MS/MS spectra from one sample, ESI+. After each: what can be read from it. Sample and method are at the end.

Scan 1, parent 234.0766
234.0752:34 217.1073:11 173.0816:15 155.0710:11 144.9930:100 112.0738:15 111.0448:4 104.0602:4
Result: [M+Na]+ of C7H17NO4S; best candidate, uncertain: C[N+](C)(CCO)CCCS(=O)(=O)[O-]. RT 21.7 min. Energy setting: 35.
Peaks:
234.0752 C7H17NNaO4S+ (precursor)
144.9930 C3H6NaO3S+
112.0738 C4H11NNaO+
111.0448 C6H7O2+
Candidates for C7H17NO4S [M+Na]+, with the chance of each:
C[N+](C)(CCO)CCCS(=O)(=O)[O-] (0.59)
none of these (0.41)

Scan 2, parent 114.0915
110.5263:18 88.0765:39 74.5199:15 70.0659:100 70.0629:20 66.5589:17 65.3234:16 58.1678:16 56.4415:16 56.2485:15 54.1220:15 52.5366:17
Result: Composition C6H12NO+; not identified further. Much of the strong signal is not assigned to this ion. RT 21.6 min. Energy setting: 35.

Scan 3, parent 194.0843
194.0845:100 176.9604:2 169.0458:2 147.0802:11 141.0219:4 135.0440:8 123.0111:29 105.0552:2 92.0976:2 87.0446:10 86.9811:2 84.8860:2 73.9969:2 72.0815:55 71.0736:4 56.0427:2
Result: Ion formula probably C7H16NO3S+. RT 21.4 min. Energy setting: 35.
Peaks:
194.0845 C7H16NO3S+ (precursor)
123.0111 C3H7O3S+
87.0446 C4H7O2+
72.0815 C4H10N+

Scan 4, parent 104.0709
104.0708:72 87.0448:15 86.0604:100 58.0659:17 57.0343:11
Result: [M+H]+ of C4H9NO2; best candidate, uncertain: 3-aminoisobutanoic acid, CC(CN)C(=O)O. RT 21.4 min. Energy setting: 35.
Peaks:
104.0708 C4H10NO2+ (precursor)
87.0448 C4H7O2+
86.0604 C4H8NO+
58.0659 C3H8N+
57.0343 C3H5O+
Candidates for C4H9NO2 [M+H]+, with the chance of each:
3-aminoisobutanoic acid, CC(CN)C(=O)O (0.62)
none of these (0.38)

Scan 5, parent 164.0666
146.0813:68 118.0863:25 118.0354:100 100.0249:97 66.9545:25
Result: Reads as magnesium adduct ion (MgC6H10N3O+). RT 21.5 min. Energy setting: 35.

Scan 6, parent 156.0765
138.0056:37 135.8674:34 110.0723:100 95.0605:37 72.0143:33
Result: Likely formula C6H9N3O2 ([M+H]+, ion C6H10N3O2+). The spectrum may be mixed. RT 21.5 min. Energy setting: 35.
Peaks:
110.0723 C5H8N3+
95.0605 C5H7N2+
Candidates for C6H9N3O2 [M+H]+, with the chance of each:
histidine, NC(Cc1c[nH]cn1)C(=O)O (0.38)
3-Imidazolyl-alanine, NC(Cc1ncc[nH]1)C(=O)O (0.07)
Cc1ncc(N)n1CC(=O)O (in silico) (0.06)
none of these (0.49)

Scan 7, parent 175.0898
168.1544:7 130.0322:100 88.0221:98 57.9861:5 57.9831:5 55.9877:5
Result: [M+H]+ of C7H14N2OS; best candidate, uncertain: N,N-dimethylmorpholine-4-carbothioamide, CN(C)C(=S)N1CCOCC1. A better scan would help confirm this. RT 21.4 min. Energy setting: 35.
Peaks:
130.0322 C5H8NOS+
88.0221 C3H6NS+
Candidates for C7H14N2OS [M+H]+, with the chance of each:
N,N-dimethylmorpholine-4-carbothioamide, CN(C)C(=S)N1CCOCC1 (0.55)
none of these (0.45)

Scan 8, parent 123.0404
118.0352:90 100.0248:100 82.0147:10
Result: Reads as magnesium adduct ion (MgC4H7N2O+). RT 21.7 min. Energy setting: 35.

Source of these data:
Source: Mus musculus
MS platform: Thermo Q Exactive Orbitrap
Run details: time: embryonic day 18; material: fetal brain; health: diabetic pregnancy (hyperglycemic); genotype: Akita diabetic dam; treatment: 13C-glucose infusion of dam for 3 hours
Study: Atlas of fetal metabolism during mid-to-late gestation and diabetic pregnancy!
